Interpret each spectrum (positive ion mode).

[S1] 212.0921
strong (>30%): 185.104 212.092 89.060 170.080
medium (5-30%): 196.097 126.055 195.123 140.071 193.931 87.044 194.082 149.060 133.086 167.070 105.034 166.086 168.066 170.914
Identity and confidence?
Ion C10H14NO4+, likely [M+H]+ of C10H13NO4; structure open. Elutes at 0.6 min.

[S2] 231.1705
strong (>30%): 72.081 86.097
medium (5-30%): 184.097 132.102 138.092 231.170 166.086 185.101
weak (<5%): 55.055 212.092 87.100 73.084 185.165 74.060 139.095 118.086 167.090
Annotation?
Ion C11H23N2O3+, likely [M+H]+ of C11H22N2O3; structure open. Likely class: Carboxylic acids and derivatives. Elutes at 0.8 min.
Possible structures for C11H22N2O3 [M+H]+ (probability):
  13% Valylleucine, CC(C)CC(NC(=O)C(N)C(C)C)C(=O)O
  9% ValylIsoleucine, CCC(C)C(NC(=O)C(N)C(C)C)C(=O)O
  78% other
Peak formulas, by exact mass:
  55.055 C4H7+
  72.081 C4H10N+
  86.097 C5H12N+
  132.102 C6H14NO2+ loss of C5H9NO
  138.092 C8H12NO+ loss of C3H11NO2
  231.170 C11H23N2O3+ precursor

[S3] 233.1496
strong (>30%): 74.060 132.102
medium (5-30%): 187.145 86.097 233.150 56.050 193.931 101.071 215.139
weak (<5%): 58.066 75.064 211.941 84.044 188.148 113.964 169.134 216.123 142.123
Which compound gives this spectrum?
Ion C10H21N2O4+, likely [M+H]+ of C10H20N2O4; structure open. Likely class: Carboxylic acids and derivatives. Elutes at 0.5 min.
Possible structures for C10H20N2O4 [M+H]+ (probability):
  30% Threonylleucine, CC(C)CC(NC(=O)C(N)C(C)O)C(=O)O
  10% Thr-Ile, CCC(C)C(NC(=O)C(N)C(C)O)C(=O)O
  60% other
Peak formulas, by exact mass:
  56.050 C3H6N+
  74.060 C3H8NO+
  86.097 C5H12N+
  101.071 C4H9N2O+
  132.102 C6H14NO2+
  187.145 C9H19N2O2+ loss of CH2O2
  215.139 C10H19N2O3+ loss of H2O
  233.150 C10H21N2O4+ precursor

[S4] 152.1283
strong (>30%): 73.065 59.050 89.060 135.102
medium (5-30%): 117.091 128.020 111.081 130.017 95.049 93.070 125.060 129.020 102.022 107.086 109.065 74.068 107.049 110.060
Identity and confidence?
Tentatively 2-(2-Ethoxyethoxy)ethanol, CCOCCOCCO (C6H14O3, [M+NH4]+). Likely class: Organooxygen compounds. Elutes at 0.8 min.
Possible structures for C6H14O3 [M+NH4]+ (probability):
  69% 2-(2-Ethoxyethoxy)ethanol, CCOCCOCCO
  31% other
Peak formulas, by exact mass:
  59.050 C3H7O+ loss of C3H11NO2
  73.065 C4H9O+ loss of C2H9NO2
  89.060 C4H9O2+ loss of C2H9NO
  117.091 C6H13O2+ loss of H2O + NH3
  135.102 C6H15O3+ loss of NH3

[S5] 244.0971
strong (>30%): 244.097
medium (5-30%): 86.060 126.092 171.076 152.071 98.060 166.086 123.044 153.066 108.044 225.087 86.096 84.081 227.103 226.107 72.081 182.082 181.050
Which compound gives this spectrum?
Composition C14H14NO3+; not identified further. This scan alone may not settle the call. Elutes at 0.8 min.

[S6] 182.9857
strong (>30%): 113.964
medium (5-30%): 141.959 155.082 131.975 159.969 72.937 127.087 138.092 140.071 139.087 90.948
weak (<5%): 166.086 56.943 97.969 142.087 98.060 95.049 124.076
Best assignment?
Likely inorganic or metal-containing ion. Elutes at 0.8 min.

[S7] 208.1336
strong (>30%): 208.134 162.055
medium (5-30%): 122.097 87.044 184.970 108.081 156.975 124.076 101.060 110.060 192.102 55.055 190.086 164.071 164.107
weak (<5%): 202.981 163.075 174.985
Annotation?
Best ion formula, uncertain: C12H18NO2+. Elutes at 0.8 min.
Peak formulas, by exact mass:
  55.055 C4H7+
  87.044 C4H7O2+
  101.060 C5H9O2+
  108.081 C7H10N+
  110.060 C6H8NO+ loss of C6H10O
  122.097 C8H12N+ loss of C4H6O2
  124.076 C7H10NO+ loss of C5H8O
  163.075 C10H11O2+ loss of C2H7N
  164.071 C9H10NO2+ loss of C3H8
  164.107 C10H14NO+ loss of C2H4O
  192.102 C11H14NO2+ loss of CH4
  208.134 C12H18NO2+ precursor

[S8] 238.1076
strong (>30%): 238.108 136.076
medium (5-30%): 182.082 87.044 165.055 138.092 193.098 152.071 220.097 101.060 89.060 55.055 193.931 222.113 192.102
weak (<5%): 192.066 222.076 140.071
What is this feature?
Tentatively 3-(4-hydroxyphenyl)-2-(propanoylamino)propanoic acid, CCC(=O)NC(Cc1ccc(O)cc1)C(=O)O (C12H15NO4, [M+H]+). Elutes at 0.4 min.
Possible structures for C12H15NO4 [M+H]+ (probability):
  52% 3-(4-hydroxyphenyl)-2-(propanoylamino)propanoic acid, CCC(=O)NC(Cc1ccc(O)cc1)C(=O)O
  48% other
Peak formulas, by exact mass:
  55.055 C4H7+
  87.044 C4H7O2+
  89.060 C4H9O2+
  101.060 C5H9O2+
  136.076 C8H10NO+
  138.092 C8H12NO+
  140.071 C7H10NO2+ loss of C5H6O2
  152.071 C8H10NO2+ loss of C4H6O2
  165.055 C9H9O3+ loss of C3H7NO
  182.082 C9H12NO3+ loss of C3H4O
  192.066 C10H10NO3+ loss of C2H6O
  192.102 C11H14NO2+ loss of CH2O2
  220.097 C12H14NO3+ loss of H2O
  222.076 C11H12NO4+ loss of CH4
  238.108 C12H16NO4+ precursor

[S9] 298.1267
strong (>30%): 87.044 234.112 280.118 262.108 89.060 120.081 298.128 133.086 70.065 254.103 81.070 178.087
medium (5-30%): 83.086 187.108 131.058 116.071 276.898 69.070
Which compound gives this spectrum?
Best ion formula, uncertain: C12H21NNaO6+. Another ion of the same compound would help confirm this. Elutes at 0.8 min.
Peak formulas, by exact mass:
  69.070 C5H9+
  70.065 C4H8N+
  81.070 C6H9+
  83.086 C6H11+
  87.044 C4H7O2+
  89.060 C4H9O2+
  116.071 C5H10NO2+
  120.081 C8H10N+
  133.086 C6H13O3+
  178.087 C10H12NO2+
  298.128 C12H21NNaO6+ precursor

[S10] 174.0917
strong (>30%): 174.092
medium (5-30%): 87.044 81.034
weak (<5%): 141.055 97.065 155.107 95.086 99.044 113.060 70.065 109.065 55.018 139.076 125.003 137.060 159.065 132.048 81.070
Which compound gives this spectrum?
Best ion formula, uncertain: C11H12NO+. This scan alone may not settle the call. Elutes at 0.8 min.

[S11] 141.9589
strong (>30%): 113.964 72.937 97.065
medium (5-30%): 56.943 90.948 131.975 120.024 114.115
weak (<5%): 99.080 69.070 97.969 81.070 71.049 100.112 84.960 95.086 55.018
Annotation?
Likely iron adduct ion: FeC3H4NO2+. Elutes at 0.8 min.

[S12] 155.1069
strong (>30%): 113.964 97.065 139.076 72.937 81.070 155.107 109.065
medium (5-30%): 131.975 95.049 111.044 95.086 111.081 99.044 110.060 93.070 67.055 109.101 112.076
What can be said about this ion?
Ion C9H15O2+, likely [M+H]+ of C9H14O2; structure open. Elutes at 0.7 min.
Peak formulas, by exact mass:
  67.055 C5H7+ loss of C4H8O2
  81.070 C6H9+ loss of C3H6O2
  93.070 C7H9+ loss of C2H6O2
  95.049 C6H7O+ loss of C3H8O
  95.086 C7H11+ loss of C2H4O2
  97.065 C6H9O+ loss of C3H6O
  99.044 C5H7O2+ loss of C4H8
  109.065 C7H9O+ loss of C2H6O
  109.101 C8H13+ loss of CH2O2
  111.044 C6H7O2+ loss of C3H8
  111.081 C7H11O+ loss of C2H4O
  139.076 C8H11O2+ loss of CH4
  155.107 C9H15O2+ precursor

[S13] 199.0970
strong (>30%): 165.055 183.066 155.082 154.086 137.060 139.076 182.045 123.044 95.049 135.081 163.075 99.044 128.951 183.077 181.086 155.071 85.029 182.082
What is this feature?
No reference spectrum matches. No formula scored well. Neutral losses: H2O to 181.086, 2 H2O to 163.075, C2H4O2 to 139.076, CH2O2 + H2O to 135.081. Low-mass fragments fit 155.082 C7H11N2O2+, 155.071 C8H11O3+, 154.086 C8H12NO2+, 139.076 C8H11O2+, 137.060 C8H9O2+, 135.081 C9H11O+, 123.044 C7H7O2+, 99.044 C5H7O2+, 95.049 C6H7O+, 85.029 C4H5O2+. Elutes at 0.8 min.

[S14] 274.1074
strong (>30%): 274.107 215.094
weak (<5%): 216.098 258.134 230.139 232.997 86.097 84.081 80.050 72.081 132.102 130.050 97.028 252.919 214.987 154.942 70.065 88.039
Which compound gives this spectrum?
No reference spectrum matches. Formula candidates: C15H16NO4+ 0.58. The first would be C15H15NO4 as [M+H]+. Under C15H16NO4+: fragments: 130.050 C5H8NO3+, 97.028 C5H5O2+, 84.081 C5H10N+, 80.050 C5H6N+, 72.081 C4H10N+. Elutes at 0.4 min.

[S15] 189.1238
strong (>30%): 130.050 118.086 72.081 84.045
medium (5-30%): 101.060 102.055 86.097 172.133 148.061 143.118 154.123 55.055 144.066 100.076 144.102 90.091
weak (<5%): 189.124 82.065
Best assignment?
Ion C8H17N2O3+, likely [M+H]+ of C8H16N2O3; structure open. Elutes at 0.4 min.
Peak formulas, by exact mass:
  55.055 C4H7+
  72.081 C4H10N+
  84.045 C4H6NO+
  86.097 C5H12N+
  90.091 C4H12NO+ loss of C4H5NO2
  100.076 C5H10NO+ loss of C3H7NO2
  101.060 C5H9O2+ loss of C3H8N2O
  102.055 C4H8NO2+ loss of C4H9NO
  118.086 C5H12NO2+ loss of C3H5NO
  130.050 C5H8NO3+ loss of C3H9N
  143.118 C7H15N2O+ loss of CH2O2
  144.066 C6H10NO3+ loss of C2H7N
  144.102 C7H14NO2+ loss of CH3NO
  189.124 C8H17N2O3+ precursor

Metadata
Organism or sample type: Homo sapiens
MS platform: Q Exactive
Study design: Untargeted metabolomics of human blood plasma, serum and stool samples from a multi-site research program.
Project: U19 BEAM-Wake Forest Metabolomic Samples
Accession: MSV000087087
